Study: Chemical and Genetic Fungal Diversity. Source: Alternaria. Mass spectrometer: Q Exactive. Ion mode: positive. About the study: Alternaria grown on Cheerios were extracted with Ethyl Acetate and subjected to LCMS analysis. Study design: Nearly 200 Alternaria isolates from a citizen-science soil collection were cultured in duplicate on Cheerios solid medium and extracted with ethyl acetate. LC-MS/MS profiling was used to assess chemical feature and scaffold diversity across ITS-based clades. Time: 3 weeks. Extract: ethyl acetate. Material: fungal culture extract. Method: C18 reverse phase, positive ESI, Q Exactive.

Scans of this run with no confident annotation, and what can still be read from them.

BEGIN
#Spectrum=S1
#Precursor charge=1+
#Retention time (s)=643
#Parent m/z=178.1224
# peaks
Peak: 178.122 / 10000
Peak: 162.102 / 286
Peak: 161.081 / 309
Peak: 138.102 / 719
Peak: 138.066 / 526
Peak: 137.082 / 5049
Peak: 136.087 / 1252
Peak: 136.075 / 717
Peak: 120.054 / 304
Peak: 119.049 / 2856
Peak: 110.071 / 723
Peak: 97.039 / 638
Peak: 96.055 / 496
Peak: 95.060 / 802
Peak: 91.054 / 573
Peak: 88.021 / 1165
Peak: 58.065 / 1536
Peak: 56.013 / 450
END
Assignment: Composition C11H16NO+; not identified further.

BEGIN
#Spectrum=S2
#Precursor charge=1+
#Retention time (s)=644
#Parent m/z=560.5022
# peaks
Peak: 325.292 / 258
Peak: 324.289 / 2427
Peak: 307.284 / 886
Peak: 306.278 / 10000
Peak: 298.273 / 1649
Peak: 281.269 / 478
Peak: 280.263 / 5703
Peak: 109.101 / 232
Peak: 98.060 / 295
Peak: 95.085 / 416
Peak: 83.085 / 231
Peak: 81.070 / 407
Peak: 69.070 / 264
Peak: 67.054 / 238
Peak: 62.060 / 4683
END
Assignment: Ion formula probably C36H66NO3+. (p = 0.59).
Fragment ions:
- 324.289: C20H38NO2+
- 306.278: C20H36NO+
- 298.273: C18H36NO2+
- 280.263: C18H34NO+
- 95.085: C7H11+
- 81.070: C6H9+
- 62.060: C2H8NO+

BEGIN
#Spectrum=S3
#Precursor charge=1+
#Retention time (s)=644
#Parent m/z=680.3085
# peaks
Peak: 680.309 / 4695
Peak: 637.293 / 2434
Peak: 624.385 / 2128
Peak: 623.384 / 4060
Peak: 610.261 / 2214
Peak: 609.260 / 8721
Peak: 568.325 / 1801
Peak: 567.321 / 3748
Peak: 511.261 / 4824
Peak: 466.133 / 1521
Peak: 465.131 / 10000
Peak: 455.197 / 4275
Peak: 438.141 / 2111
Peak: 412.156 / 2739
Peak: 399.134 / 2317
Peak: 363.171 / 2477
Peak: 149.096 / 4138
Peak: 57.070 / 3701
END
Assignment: Small ions: 149.096 C10H13O+, 57.070 C4H9+. Tentative formulas, best first: C34H50NO11S+ (81% of fragment height).

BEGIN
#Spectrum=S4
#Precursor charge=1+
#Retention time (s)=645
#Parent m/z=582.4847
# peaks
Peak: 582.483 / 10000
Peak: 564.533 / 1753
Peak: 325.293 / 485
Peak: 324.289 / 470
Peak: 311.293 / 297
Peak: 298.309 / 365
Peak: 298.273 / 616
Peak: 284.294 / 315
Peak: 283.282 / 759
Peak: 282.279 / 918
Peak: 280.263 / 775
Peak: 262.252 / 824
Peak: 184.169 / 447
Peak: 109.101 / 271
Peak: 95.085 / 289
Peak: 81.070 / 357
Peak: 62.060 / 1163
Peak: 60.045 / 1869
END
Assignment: Small ions: 109.101 C8H13+, 95.085 C7H11+, 81.070 C6H9+, 62.060 C2H8NO+, 60.045 C2H6NO+.

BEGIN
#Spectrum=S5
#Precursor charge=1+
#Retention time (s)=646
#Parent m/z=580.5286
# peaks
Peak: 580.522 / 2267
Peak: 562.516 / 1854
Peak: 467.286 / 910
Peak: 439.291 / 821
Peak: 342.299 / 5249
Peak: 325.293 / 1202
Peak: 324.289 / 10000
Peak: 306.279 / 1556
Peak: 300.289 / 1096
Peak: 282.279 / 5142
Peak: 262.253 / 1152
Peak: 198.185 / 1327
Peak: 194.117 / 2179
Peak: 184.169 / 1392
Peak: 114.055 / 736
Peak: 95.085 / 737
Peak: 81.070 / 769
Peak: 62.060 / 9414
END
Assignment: A weak lead: NAE 34:2;O2, C36H69NO4, [M+H]+. (p = 0.55).
Fragment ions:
- 580.522: C36H70NO4+ (precursor)
- 342.299: C20H40NO3+
- 324.289: C20H38NO2+
- 306.279: C20H36NO+
- 300.289: C18H38NO2+
- 282.279: C18H36NO+
- 262.253: C18H32N+
- 198.185: C12H24NO+
- 194.117: C11H16NO2+
- 184.169: C11H22NO+
- 114.055: C5H8NO2+
- 95.085: C7H11+
- 81.070: C6H9+
- 62.060: C2H8NO+

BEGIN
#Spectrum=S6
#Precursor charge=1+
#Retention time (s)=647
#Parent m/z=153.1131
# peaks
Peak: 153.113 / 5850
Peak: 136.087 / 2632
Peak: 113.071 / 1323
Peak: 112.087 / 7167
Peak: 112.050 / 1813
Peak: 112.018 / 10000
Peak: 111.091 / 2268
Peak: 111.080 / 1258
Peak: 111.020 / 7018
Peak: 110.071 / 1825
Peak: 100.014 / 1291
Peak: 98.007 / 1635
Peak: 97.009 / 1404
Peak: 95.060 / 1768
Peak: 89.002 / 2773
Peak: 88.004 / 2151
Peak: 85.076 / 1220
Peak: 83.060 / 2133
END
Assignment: Composition C7H13N4+; not identified further.

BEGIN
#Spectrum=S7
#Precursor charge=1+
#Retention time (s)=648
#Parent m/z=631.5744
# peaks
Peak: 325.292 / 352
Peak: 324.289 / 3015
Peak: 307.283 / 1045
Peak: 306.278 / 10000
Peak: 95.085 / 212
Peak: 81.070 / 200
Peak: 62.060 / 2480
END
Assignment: Small ions: 62.060 C2H8NO+. Tentative formulas, best first: C40H75N2O3+ (85% of fragment height).

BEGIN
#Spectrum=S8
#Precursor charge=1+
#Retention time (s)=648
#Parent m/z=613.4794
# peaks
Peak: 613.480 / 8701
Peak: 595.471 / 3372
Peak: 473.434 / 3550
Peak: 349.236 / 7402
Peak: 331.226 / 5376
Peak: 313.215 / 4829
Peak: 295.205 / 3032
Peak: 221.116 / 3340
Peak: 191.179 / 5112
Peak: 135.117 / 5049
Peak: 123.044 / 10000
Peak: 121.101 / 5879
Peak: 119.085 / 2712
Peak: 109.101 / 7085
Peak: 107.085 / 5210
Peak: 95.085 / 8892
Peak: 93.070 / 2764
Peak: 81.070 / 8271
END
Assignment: Ion formula probably C37H66NaO5+. This ion alone may not settle the call. (p = 0.89).
Fragment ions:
- 613.480: C37H66NaO5+ (precursor)
- 473.434: C32H57O2+
- 349.236: C21H33O4+
- 331.226: C21H31O3+
- 313.215: C21H29O2+
- 295.205: C21H27O+
- 221.116: C13H17O3+
- 191.179: C14H23+
- 135.117: C10H15+
- 123.044: C7H7O2+
- 119.085: C9H11+
- 109.101: C8H13+
- 107.085: C8H11+
- 95.085: C7H11+
- 93.070: C7H9+
- 81.070: C6H9+

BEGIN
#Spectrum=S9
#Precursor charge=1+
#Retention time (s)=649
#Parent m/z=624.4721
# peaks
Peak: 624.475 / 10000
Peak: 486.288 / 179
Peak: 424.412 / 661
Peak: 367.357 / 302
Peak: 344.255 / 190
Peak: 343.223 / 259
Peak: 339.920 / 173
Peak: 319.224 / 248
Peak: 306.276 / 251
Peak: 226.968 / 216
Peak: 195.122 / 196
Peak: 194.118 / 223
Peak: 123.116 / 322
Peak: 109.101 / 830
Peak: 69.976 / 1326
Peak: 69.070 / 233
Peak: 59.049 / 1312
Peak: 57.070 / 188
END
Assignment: Small ions: 123.116 C9H15+, 109.101 C8H13+, 69.070 C5H9+, 59.049 C3H7O+, 57.070 C4H9+.

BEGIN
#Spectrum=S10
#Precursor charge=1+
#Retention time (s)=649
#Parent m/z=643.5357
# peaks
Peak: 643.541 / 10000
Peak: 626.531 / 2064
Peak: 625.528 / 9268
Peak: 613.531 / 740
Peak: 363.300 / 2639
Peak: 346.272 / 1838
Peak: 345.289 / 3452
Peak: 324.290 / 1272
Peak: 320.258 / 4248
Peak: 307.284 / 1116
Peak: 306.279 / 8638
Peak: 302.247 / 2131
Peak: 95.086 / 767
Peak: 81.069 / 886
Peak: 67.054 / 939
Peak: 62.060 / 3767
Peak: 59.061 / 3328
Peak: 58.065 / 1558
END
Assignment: Small ions: 95.086 C7H11+, 81.069 C6H9+, 67.054 C5H7+, 62.060 C2H8NO+, 59.061 C2H7N2+, 58.065 C3H8N+.

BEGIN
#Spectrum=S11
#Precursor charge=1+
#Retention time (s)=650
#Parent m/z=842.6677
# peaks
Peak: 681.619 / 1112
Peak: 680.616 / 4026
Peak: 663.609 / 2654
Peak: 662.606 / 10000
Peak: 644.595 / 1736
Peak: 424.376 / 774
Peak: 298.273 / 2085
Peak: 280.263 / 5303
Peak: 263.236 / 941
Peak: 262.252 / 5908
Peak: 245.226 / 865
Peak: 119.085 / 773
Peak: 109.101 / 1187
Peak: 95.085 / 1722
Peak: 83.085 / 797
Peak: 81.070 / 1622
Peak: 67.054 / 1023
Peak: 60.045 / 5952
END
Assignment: A weak lead: HexCer 42:2;O4, C48H91NO10, [M+H]+. (p = 0.69).
Fragment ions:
- 680.616: C42H82NO5+
- 662.606: C42H80NO4+
- 644.595: C42H78NO3+
- 424.376: C26H50NO3+
- 298.273: C18H36NO2+
- 280.263: C18H34NO+
- 263.236: C18H31O+
- 262.252: C18H32N+
- 245.226: C18H29+
- 119.085: C9H11+
- 109.101: C8H13+
- 95.085: C7H11+
- 83.085: C6H11+
- 81.070: C6H9+
- 67.054: C5H7+
- 60.045: C2H6NO+

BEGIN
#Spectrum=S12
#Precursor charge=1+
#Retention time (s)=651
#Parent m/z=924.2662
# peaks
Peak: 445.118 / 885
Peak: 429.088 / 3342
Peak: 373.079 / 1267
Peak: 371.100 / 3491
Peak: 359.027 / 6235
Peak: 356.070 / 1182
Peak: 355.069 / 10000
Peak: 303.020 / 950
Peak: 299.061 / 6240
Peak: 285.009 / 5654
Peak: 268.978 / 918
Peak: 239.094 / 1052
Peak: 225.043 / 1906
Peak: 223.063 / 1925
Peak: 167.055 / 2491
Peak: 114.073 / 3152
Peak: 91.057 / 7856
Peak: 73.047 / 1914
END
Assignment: Reads as siloxane background ion. (p = 0.95)

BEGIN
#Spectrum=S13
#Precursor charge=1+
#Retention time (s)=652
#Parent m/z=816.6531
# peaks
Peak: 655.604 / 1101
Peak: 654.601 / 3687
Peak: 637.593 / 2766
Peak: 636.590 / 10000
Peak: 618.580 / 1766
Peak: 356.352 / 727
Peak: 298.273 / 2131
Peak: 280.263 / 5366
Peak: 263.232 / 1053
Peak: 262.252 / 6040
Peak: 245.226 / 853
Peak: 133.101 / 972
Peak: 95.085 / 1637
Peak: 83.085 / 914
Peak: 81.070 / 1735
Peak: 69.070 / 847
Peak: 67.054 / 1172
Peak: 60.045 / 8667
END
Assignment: A weak lead: HexCer 40:1;O4, C46H89NO10, [M+H]+. (p = 0.66).
Fragment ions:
- 654.601: C40H80NO5+
- 636.590: C40H78NO4+
- 618.580: C40H76NO3+
- 356.352: C22H46NO2+
- 298.273: C18H36NO2+
- 280.263: C18H34NO+
- 262.252: C18H32N+
- 245.226: C18H29+
- 133.101: C10H13+
- 95.085: C7H11+
- 83.085: C6H11+
- 81.070: C6H9+
- 69.070: C5H9+
- 67.054: C5H7+
- 60.045: C2H6NO+

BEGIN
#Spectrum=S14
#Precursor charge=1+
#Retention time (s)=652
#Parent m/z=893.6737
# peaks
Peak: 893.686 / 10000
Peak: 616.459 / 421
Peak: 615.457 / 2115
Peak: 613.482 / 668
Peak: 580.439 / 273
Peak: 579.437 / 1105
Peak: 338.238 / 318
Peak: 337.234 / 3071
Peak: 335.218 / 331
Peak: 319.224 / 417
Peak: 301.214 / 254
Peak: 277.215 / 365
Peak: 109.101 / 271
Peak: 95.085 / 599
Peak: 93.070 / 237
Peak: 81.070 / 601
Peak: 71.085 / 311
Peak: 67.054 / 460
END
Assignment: Small ions: 109.101 C8H13+, 95.085 C7H11+, 93.070 C7H9+, 81.070 C6H9+, 71.085 C5H11+, 67.054 C5H7+.

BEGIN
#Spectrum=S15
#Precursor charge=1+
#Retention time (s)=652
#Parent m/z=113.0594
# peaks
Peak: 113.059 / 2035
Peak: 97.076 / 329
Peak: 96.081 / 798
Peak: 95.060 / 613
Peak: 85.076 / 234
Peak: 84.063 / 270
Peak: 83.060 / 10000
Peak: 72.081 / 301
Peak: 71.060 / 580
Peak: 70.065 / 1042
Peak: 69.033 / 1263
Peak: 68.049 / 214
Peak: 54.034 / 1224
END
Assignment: Small ions: 83.060 C4H7N2+, 71.060 C3H7N2+, 69.033 C4H5O+, 54.034 C3H4N+.
